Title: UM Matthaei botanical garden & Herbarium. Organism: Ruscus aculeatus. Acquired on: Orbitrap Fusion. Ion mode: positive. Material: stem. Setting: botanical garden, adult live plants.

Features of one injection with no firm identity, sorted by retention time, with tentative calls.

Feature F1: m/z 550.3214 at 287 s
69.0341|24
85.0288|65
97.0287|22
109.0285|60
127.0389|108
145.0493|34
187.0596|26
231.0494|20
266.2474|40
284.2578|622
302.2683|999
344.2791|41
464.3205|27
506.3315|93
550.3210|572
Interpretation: Ion C26H48NO11+, likely [M+H]+ of C26H47NO11; structure open.

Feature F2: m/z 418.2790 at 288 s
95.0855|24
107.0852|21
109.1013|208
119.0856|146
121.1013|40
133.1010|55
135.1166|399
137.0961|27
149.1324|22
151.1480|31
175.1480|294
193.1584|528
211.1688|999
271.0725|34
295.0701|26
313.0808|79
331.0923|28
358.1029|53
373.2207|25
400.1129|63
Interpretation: Assigned ions: 211.1688 C13H23O2+, 193.1584 C13H21O+, 175.1480 C13H19+, 135.1166 C10H15+. Ion C21H40NO7+, likely [M+NH4]+ of C21H36O7; structure open.

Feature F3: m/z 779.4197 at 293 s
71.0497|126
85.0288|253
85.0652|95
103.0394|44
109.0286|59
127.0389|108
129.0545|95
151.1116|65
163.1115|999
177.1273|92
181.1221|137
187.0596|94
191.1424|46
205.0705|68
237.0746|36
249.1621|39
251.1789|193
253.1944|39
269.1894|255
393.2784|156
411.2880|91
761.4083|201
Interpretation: Fragments: 761.4083 C41H61O13+, 393.2784 C27H37O2+, 269.1894 C19H25O+, 251.1789 C19H23+, 163.1115 C11H15O+, 85.0288 C4H5O2+. Ion C41H63O14+, likely [M+H]+ of C41H62O14; structure open. Class: Steroids and steroid derivatives.

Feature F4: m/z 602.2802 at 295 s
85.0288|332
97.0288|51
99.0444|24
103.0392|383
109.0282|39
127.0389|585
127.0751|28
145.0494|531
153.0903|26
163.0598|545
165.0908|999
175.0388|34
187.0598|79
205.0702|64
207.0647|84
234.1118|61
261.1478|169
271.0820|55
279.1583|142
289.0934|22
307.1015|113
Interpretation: Assigned ions: 165.0908 C10H13O2+, 163.0598 C6H11O5+, 145.0494 C6H9O4+. Ion C28H44NO13+, likely [M+NH4]+ of C28H40O13; structure open.

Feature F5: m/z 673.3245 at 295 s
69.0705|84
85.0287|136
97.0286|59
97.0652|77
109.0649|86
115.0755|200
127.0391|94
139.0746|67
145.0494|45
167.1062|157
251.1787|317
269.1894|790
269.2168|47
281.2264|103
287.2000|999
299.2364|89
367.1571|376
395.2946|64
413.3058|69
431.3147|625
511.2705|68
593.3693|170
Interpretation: Ion C33H53O12S+, likely [M+H]+ of C33H52O12S; structure open.

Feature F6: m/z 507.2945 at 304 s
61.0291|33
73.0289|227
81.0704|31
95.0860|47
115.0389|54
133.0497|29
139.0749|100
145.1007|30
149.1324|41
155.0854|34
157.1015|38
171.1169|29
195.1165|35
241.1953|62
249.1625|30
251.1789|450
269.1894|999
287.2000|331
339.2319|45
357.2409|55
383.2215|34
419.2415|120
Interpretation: Ion C28H43O8+, likely [M+H]+ of C28H42O8; structure open. Class: Steroids and steroid derivatives.

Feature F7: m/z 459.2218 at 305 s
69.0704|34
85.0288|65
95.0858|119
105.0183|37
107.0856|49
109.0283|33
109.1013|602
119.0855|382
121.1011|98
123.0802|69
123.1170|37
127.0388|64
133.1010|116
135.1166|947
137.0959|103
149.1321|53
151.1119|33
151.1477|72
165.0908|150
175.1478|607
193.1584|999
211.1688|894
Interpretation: [M+H]+ of C22H34O10; a weak lead is CC1=CC(=O)CC(C)(C)C1CCC(C)OC1OC(COC(=O)CC(=O)O)C(O)C(O)C1O or something close to it. Class: Fatty Acyls.
Candidates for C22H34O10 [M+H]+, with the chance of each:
CC1=CC(=O)CC(C)(C)C1CCC(C)OC1OC(COC(=O)CC(=O)O)C(O)C(O)C1O: 70%
none of these: 30%

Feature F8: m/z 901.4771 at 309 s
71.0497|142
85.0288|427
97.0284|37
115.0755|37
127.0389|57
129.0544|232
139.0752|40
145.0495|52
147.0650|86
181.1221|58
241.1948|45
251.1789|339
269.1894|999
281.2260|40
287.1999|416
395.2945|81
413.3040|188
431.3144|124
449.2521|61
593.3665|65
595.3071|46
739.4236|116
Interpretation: Ion C45H73O18+, likely [M+H]+ of C45H72O18; structure open. Class: Steroids and steroid derivatives.

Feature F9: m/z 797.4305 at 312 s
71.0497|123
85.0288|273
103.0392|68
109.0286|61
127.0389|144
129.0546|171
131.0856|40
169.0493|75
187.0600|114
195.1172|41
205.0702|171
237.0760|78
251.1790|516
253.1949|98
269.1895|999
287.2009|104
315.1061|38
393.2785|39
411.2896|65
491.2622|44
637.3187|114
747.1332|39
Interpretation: Ion C41H65O15+, likely [M+H]+ of C41H64O15; structure open. Class: Steroids and steroid derivatives.

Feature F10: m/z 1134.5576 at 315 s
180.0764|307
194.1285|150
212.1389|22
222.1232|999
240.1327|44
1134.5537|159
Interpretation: Tentative composition C50H88NO27+. This scan alone may not settle the call.

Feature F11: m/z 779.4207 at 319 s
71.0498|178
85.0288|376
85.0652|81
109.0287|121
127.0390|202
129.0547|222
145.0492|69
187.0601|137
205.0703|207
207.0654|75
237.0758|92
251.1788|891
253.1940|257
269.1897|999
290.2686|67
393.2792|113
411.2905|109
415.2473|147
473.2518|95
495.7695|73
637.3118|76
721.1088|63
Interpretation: Fragments: 269.1897 C19H25O+, 251.1788 C19H23+, 85.0288 C4H5O2+. Ion C41H63O14+, likely [M+H]+ of C41H62O14; structure open. Class: Steroids and steroid derivatives.

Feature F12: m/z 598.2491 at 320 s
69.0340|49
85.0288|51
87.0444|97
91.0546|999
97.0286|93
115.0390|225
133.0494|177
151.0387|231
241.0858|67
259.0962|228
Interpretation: Peaks explained: 259.0962 C15H15O4+, 151.0387 C8H7O3+, 133.0494 C5H9O4+, 115.0390 C5H7O3+, 91.0546 C7H7+, 87.0444 C4H7O2+. Ion C28H40NO13+, likely [M+NH4]+ of C28H36O13; structure open.

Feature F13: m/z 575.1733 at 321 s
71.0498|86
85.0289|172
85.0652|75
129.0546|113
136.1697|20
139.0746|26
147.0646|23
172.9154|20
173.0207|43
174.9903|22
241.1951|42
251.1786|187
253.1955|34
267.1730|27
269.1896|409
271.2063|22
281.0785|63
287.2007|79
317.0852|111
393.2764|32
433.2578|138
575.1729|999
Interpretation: Fragments: 269.1896 C19H25O+, 251.1786 C19H23+. Tentative composition C26H32NaO13+.

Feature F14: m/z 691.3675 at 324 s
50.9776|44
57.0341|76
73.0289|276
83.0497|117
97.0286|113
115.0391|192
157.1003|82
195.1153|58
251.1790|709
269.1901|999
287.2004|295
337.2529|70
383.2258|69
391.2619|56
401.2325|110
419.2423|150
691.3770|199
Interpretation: Main product ions: 419.2423 C24H35O6+, 287.2004 C19H27O2+, 269.1901 C19H25O+, 251.1790 C19H23+, 115.0391 C5H7O3+, 73.0289 C3H5O2+. Tentative composition C37H55O12+.

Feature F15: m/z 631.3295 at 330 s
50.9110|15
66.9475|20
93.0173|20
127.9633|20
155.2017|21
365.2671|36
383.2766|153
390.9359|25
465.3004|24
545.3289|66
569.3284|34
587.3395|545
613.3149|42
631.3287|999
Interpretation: Ion C29H52NaO13+, likely [M+Na]+ of C29H52O13; structure open.

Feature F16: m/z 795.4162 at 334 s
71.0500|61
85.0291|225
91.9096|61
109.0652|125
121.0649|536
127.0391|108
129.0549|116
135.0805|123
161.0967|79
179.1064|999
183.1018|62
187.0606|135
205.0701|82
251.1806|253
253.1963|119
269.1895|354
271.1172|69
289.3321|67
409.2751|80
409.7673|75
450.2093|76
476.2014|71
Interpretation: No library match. Formula: undetermined. Fragments with one fitting formula: 135.0805 C9H11O+, 129.0549 C6H9O3+, 121.0649 C8H9O+, 109.0652 C7H9O+.

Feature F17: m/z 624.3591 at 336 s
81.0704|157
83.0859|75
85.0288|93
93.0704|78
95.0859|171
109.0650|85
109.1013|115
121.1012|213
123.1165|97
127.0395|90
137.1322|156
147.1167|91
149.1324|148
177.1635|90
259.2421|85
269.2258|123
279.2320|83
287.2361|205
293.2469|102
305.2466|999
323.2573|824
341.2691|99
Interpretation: Tentative composition C29H54NO13+. Another ion of the same compound would help confirm this.

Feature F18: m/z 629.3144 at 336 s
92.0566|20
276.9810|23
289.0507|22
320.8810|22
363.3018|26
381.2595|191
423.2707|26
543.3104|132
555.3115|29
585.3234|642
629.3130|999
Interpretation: Tentative composition C29H50NaO13+. This scan alone may not settle the call.

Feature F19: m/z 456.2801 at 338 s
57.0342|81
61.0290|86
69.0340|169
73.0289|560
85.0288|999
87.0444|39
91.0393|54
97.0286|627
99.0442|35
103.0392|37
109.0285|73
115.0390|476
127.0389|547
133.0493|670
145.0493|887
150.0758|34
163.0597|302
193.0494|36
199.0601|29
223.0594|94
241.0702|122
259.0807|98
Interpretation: [M+NH4]+ of C20H38O10; a weak lead is CCCCCCCCOC1OC(COC2OC(C)C(O)C(O)C2O)C(O)C(O)C1O or something close to it. Class: Fatty Acyls.

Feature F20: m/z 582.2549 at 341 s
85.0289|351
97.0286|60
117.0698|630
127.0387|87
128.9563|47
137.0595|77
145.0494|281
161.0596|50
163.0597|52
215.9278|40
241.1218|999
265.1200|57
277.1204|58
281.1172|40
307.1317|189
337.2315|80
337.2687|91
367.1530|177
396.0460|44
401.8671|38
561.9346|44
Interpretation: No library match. Formula: undetermined. Fragments with one fitting formula: 145.0494 C6H9O4+, 117.0698 C9H9+, 97.0286 C5H5O2+, 85.0289 C4H5O2+.

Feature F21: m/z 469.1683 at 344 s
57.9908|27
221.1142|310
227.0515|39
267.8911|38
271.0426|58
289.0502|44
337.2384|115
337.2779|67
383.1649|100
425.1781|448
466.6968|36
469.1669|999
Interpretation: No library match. Formula candidates: C21H26N4NaO7+ (score 0.10, explains 66%). Precursor loses CO2 to 425.1781.

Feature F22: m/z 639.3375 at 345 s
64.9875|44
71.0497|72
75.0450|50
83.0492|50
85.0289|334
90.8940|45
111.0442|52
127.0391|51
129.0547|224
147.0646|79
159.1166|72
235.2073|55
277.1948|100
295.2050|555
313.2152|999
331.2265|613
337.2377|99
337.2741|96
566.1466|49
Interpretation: Ion C33H51O12+, likely [M+H]+ of C33H50O12; structure open. Class: Steroids and steroid derivatives.
